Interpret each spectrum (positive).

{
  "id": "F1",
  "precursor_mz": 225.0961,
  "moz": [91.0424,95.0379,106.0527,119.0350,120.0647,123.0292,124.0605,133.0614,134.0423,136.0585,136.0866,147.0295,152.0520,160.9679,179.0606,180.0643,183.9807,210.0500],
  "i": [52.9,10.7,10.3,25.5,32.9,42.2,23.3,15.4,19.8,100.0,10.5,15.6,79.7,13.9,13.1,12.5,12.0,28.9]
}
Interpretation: Fragments with one fitting formula: 120.0647 C4H10NO3+. RT = 1.1 min

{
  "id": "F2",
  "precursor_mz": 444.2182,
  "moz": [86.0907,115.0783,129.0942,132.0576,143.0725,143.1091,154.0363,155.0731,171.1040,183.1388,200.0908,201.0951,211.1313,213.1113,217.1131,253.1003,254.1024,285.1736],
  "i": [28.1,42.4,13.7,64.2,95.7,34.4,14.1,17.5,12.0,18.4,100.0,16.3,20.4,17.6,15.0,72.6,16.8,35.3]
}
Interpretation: No annotation. RT = 1.6 min

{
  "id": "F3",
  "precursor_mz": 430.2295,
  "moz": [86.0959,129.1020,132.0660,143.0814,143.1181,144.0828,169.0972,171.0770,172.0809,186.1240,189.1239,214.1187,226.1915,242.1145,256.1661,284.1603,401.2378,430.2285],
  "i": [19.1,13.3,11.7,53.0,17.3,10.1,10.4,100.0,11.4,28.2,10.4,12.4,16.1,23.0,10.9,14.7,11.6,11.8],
  "ion": ["C5H12N+","C6H13N2O+","C5H10NO3+","C6H11N2O2+","C7H15N2O+","","C8H13N2O2+","C7H11N2O3+","","C8H16N3O2+","C8H17N2O3+","C9H16N3O3+","C12H24N3O+","","C12H22N3O3+","C13H22N3O4+","","C18H32N5O7+ precursor"]
}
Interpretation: Ion formula probably C18H32N5O7+. RT = 1.1 min

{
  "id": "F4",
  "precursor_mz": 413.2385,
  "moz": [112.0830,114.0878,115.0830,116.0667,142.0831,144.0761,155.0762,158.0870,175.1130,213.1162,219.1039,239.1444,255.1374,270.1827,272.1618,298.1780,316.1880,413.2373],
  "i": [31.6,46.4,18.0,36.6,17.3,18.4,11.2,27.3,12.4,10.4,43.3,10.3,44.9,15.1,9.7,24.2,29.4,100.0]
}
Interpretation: Fragments with one fitting formula: 144.0761 C5H10N3O2+. RT = 1.6 min

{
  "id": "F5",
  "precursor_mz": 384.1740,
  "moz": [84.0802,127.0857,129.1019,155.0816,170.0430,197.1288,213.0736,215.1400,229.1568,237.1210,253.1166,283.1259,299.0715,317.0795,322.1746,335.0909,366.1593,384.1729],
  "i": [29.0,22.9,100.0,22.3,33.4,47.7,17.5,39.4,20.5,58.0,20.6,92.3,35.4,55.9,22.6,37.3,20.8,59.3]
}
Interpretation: Fragments with one fitting formula: 84.0802 C5H10N+. RT = 1.5 min

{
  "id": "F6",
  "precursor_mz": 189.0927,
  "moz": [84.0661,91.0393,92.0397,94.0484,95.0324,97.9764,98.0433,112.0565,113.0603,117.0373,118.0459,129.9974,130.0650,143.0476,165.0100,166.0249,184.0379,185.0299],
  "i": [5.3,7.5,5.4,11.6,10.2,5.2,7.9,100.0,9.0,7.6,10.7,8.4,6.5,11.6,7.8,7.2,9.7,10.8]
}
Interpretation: Unknown. RT = 1.1 min

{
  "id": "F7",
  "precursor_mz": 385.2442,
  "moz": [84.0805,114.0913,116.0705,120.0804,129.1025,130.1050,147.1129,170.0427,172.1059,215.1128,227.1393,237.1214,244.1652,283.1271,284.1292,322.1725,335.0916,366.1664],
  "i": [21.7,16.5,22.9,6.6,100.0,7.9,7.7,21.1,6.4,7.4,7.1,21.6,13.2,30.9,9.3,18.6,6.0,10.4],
  "ion": ["C5H10N+","C6H12NO+","C5H10NO2+","C8H10N+","C6H13N2O+","","C6H15N2O2+","C5H6N4O3+•","","C8H15N4O3+","C11H19N2O3+","","C11H22N3O3+","C13H19N2O5+","","","",""]
}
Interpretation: Ion formula probably C18H33N4O5+. RT = 1.3 min

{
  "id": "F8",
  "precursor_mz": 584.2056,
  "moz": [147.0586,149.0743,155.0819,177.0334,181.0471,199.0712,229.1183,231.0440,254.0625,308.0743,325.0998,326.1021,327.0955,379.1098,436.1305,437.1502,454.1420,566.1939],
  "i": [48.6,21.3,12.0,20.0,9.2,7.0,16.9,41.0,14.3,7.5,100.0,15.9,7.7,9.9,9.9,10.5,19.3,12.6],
  "ion": ["C5H11N2OS+","C5H13N2OS+","C7H11N2O2+","","C5H13N2OS2+","C8H11N2O4+","C10H17N2O4+","","","","","","","","","","C15H28N5O7S2+","C21H36N5O9S2+ loss of H2O"]
}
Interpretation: Ion formula probably C21H38N5O10S2+. RT = 1.3 min

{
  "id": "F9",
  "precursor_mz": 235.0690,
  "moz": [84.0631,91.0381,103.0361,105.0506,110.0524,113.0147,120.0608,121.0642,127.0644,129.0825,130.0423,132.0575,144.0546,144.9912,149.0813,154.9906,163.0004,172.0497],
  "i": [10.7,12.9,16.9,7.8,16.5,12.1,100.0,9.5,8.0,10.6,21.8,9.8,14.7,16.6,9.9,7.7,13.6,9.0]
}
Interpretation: Fragments with one fitting formula: 144.0546 C8H6N3+, 91.0381 C3H7O3+. RT = 1.1 min

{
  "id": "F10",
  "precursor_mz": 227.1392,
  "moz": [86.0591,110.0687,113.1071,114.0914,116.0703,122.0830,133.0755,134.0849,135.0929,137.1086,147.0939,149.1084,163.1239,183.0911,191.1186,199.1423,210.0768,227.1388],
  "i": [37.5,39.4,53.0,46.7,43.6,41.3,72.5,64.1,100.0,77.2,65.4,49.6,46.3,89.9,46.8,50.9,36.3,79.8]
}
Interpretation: Ion formula probably C11H19N2O3+. RT = 1.3 min

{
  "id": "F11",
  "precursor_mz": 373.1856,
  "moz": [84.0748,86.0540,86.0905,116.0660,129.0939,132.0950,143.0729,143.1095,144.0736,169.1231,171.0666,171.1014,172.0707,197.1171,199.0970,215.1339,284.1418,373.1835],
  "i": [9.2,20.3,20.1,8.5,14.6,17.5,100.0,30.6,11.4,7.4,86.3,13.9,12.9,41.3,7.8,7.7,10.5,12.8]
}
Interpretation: Fragments with one fitting formula: 169.1231 C10H17O2+. RT = 1.5 min

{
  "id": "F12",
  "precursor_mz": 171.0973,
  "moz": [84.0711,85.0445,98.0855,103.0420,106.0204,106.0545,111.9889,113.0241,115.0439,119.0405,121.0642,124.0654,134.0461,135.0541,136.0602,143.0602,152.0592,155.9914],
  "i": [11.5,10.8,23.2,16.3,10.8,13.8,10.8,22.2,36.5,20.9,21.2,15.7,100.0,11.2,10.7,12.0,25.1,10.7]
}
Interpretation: Mass differences fit H2O + NH3 to 136.0602. RT = 0.9 min

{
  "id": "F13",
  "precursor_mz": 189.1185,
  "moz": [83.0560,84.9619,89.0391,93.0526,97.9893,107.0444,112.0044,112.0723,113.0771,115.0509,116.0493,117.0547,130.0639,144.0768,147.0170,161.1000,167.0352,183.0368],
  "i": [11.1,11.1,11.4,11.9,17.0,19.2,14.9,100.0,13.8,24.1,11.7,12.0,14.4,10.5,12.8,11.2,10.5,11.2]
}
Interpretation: No confident match or formula. RT = 1.6 min

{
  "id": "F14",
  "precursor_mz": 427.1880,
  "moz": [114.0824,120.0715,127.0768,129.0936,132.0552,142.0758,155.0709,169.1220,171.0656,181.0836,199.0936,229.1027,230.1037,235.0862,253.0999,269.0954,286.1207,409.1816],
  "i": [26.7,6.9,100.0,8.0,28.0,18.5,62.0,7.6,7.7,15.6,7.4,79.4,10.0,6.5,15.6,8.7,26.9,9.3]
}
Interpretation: Fragments with one fitting formula: 155.0709 C8H11O3+, 132.0552 C7H6N3+. RT = 1.7 min

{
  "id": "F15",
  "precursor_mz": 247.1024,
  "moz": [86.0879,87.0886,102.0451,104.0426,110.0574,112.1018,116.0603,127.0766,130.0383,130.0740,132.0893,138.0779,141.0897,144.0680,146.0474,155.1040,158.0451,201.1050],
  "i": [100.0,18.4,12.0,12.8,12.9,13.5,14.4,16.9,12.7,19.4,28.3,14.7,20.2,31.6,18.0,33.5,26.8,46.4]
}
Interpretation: Not annotated. RT = 0.7 min

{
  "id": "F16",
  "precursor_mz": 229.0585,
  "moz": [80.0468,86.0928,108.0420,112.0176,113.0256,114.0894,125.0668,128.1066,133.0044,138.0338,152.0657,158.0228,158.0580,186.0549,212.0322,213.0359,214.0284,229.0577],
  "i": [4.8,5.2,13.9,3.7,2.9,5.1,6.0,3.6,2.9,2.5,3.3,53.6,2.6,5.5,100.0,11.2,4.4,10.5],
  "ion": ["","","C4H7NNaO+","","","","","","","","","","","","C10H7NNaO3+ loss of NH3","","","C10H10N2NaO3+ precursor"]
}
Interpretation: Ion formula probably C10H10N2NaO3+. RT = 1.6 min.
Ranked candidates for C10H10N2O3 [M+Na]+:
20% 2,5-dioxo-1,6,7,8-tetrahydroquinoline-3-carboxamide, NC(=O)c1cc2c([nH]c1=O)CCCC2=O
80% other

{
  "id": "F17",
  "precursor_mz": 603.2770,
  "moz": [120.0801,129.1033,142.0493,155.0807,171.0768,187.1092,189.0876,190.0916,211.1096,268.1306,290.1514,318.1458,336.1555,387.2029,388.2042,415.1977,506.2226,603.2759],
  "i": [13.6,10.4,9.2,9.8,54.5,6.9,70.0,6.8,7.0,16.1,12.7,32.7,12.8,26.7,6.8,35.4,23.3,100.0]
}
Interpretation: Fragments with one fitting formula: 142.0493 C6H8NO3+, 120.0801 C8H10N+. RT = 1.3 min

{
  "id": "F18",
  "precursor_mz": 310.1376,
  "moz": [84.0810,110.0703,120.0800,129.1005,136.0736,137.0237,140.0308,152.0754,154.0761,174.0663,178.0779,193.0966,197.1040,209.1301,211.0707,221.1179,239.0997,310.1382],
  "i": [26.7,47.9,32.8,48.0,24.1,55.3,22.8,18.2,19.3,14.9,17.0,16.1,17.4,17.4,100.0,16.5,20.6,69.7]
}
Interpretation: Fragments with one fitting formula: 120.0800 C8H10N+, 110.0703 C5H8N3+, 84.0810 C5H10N+. RT = 1.2 min

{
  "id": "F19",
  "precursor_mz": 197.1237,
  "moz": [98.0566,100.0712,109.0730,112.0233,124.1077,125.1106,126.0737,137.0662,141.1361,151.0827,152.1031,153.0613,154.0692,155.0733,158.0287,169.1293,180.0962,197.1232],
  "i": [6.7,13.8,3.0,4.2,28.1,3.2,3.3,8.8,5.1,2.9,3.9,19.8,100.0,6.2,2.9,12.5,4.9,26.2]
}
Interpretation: Mass differences fit CO to 169.1293. Candidate ion formulas, none certain: C5H17N4O4+, score 0.27. RT = 1.5 min

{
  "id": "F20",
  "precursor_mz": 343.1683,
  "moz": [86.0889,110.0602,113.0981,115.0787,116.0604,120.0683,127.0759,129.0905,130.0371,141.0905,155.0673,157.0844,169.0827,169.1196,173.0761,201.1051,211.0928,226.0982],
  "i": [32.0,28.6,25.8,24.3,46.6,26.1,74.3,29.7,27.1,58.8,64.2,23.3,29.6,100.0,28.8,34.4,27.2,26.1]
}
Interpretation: Fragments with one fitting formula: 127.0759 C7H11O2+, 110.0602 C6H8NO+. RT = 0.8 min

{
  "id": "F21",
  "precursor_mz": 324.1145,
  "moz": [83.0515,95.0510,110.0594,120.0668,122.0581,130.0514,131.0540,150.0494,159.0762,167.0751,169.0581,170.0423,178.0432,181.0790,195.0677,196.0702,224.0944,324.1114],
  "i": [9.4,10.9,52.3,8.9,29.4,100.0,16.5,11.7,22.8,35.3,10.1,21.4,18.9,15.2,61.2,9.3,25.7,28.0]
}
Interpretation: Fragments with one fitting formula: 159.0762 C6H11N2O3+. RT = 0.9 min

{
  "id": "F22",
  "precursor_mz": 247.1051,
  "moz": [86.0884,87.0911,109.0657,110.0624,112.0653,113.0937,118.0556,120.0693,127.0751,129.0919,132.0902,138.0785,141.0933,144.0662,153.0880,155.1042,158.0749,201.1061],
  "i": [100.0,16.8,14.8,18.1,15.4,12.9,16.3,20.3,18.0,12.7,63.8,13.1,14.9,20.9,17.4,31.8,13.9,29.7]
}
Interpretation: Fragments with one fitting formula: 144.0662 C6H10NO3+. RT = 0.7 min

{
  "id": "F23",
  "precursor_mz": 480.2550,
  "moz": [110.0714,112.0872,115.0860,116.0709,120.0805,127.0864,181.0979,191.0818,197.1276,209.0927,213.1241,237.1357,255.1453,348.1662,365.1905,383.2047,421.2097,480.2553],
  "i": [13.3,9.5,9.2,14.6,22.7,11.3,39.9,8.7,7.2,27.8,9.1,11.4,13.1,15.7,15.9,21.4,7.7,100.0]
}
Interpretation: Fragments with one fitting formula: 120.0805 C8H10N+, 116.0709 C5H10NO2+, 115.0860 C5H11N2O+. Candidate ion formulas, none certain: C20H38N3O10+, score 0.14. RT = 1.2 min

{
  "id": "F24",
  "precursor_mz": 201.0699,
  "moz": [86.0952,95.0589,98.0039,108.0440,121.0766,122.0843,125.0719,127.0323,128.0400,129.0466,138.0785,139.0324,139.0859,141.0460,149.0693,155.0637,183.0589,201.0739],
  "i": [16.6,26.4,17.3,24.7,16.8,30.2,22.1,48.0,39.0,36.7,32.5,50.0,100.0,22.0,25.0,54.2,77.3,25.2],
  "ion": ["","","","C6H6NO+ loss of C2H7NOS","C7H9N2+ loss of CH4O2S","C7H10N2+•","","C5H7N2S+ loss of C3H6O2","","","C7H10N2O+•","C6H7N2S+ loss of C2H6O2","C7H11N2O+ loss of CH2OS","","","C7H11N2S+ loss of CH2O2","C8H11N2OS+ loss of H2O",""]
}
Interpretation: Ion C8H13N2O2S+, likely [M+H]+ of C8H12N2O2S; structure open. RT = 1.2 min

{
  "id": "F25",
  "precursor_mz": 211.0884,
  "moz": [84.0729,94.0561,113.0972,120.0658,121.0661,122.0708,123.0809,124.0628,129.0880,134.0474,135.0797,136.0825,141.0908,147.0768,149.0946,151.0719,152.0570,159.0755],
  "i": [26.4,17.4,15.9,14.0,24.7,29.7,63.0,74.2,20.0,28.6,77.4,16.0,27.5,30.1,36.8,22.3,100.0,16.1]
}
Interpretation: Fragments with one fitting formula: 123.0809 C8H11O+. RT = 0.7 min

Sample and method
Listed for the study as a whole: Staphylococcus aureus, Staphylococcus haemolyticus, Acinetobacter pittii, Pantoea conspicua
Acquired on: maXis
Extract: 50% methanol
Method: C18 reversed phase, positive mode, maXis Impact
Material: bacterial isolate extract
Title: Metabolome vs Metagenome Project
Tags: Bacteria, ISS
Repository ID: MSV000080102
